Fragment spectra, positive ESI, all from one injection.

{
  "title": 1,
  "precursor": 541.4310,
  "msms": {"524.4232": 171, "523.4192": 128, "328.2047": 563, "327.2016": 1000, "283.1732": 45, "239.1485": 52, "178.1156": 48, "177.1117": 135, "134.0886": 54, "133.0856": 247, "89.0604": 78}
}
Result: Precursor loses H2O to 523.4192. Fragments with one fitting formula: 89.0604 C4H9O2+. No confident formula. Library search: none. Retention 2.5 min.

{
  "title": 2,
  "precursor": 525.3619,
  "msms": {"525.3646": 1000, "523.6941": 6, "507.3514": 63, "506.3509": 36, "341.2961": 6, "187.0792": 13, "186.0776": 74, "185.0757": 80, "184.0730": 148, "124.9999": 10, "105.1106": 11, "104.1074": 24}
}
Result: Precursor loses H2O to 507.3514. Fragments with one fitting formula: 104.1074 C5H14NO+. No confident formula. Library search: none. Retention 1.8 min.

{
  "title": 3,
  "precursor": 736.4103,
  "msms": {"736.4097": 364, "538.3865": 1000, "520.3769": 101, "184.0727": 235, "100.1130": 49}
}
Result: Candidate ion formulas, none certain: C35H62NO15+, score 0.24. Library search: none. Retention 2.7 min.

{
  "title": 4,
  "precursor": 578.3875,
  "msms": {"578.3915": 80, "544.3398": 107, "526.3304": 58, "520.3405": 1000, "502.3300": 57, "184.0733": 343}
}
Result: Candidate ion formulas, none certain: C36H52NO5+, score 0.12. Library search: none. Retention 1.4 min.

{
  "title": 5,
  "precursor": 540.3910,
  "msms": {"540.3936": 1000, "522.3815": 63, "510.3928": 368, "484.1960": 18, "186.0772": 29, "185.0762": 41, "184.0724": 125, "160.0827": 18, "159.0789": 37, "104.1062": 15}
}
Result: Precursor loses H2O to 522.3815. No confident formula. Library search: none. Retention 2.9 min.

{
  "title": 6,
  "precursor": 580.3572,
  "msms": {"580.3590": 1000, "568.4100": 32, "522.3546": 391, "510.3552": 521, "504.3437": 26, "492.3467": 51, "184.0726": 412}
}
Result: Candidate ion formulas, none certain: C28H55NO9P+, score 0.10. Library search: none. Retention 2.0 min.

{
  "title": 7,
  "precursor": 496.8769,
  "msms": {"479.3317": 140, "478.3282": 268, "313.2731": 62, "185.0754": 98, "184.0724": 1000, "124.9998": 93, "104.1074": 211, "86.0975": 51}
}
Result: Fragments with one fitting formula: 104.1074 C5H14NO+, 86.0975 C5H12N+. No confident formula. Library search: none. Retention 1.6 min.

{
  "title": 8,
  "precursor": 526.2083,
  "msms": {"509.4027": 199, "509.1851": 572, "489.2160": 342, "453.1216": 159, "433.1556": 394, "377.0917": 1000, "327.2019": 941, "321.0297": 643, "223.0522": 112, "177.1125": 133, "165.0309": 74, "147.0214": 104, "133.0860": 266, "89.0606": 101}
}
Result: Fragments with one fitting formula: 89.0606 C4H9O2+. Candidate ion formulas, none certain: C23H37NNaO9S+, score 0.11. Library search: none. Retention 2.1 min.

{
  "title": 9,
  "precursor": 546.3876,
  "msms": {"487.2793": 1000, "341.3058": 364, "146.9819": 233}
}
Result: Tentative composition C27H58NNaO6P+. Retention 2.2 min.

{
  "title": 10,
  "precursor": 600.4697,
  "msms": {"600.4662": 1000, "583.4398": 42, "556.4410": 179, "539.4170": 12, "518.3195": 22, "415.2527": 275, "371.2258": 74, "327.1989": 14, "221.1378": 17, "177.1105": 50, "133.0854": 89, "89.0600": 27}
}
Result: Likely Polidocanol, CCCCCCCCCCCCOCCOCCOCCOCCOCCOCCOCCOCCOCCO or a close isomer (C30H62O10, [M+NH4]+). (p = 0.84). Retention 1.6 min.
Peak formulas, by exact mass: 89.0600 C4H9O2+; 133.0854 C6H13O3+; 221.1378 C10H21O5+; 371.2258 C16H35O9+; 415.2527 C18H39O10+; 539.4170 C28H59O9+ (C2H7NO lost); 583.4398 C30H63O10+ (NH3 lost); 600.4662 C30H66NO10+ precursor
Chance of each structure for C30H62O10 [M+NH4]+: Polidocanol, CCCCCCCCCCCCOCCOCCOCCOCCOCCOCCOCCOCCOCCO 0.84; something else 0.16

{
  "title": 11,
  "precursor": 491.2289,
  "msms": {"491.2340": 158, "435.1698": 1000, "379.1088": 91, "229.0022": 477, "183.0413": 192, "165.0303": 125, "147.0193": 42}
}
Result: Tentative composition C23H41O7P2+. (p = 0.59). Retention 1.9 min.
Peak formulas, by exact mass: 147.0193 C5H8O3P+; 165.0303 C5H10O4P+; 229.0022 C5H11O6P2+; 379.1088 C15H25O7P2+; 435.1698 C19H33O7P2+ (C4H8 lost); 491.2340 C23H41O7P2+ precursor

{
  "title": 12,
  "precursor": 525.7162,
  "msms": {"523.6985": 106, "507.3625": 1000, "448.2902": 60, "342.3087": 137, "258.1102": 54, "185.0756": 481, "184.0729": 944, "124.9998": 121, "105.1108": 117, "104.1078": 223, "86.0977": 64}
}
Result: Fragments with one fitting formula: 104.1078 C5H14NO+, 86.0977 C5H12N+. No confident formula. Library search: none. Retention 2.4 min.

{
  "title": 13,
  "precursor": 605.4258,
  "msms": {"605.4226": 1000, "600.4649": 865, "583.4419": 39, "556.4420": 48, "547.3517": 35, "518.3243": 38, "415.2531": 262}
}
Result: The ion is C30H62NaO10+. This ion alone may not settle the call. Retention 1.6 min.

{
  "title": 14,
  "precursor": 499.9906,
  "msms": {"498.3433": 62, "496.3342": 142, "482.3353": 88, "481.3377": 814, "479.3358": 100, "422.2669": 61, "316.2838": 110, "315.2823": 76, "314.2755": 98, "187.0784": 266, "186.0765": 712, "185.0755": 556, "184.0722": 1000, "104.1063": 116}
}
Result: Fragments with one fitting formula: 104.1063 C5H14NO+. No confident formula. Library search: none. Retention 1.6 min.

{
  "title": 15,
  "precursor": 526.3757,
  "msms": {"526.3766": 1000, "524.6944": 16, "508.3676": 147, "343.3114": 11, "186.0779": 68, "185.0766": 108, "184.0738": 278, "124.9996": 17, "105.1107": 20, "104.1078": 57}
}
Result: Precursor loses H2O to 508.3676. Fragments with one fitting formula: 104.1078 C5H14NO+. No confident formula. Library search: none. Retention 2.4 min.

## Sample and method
Species: Mus musculus
Study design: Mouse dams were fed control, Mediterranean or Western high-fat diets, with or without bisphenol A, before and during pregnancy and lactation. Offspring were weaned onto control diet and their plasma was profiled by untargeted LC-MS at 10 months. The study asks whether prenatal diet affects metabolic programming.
Material: plasma
Treatment: maternal Mediterranean high-fat diet, no BPA
Time: 10 months
Study: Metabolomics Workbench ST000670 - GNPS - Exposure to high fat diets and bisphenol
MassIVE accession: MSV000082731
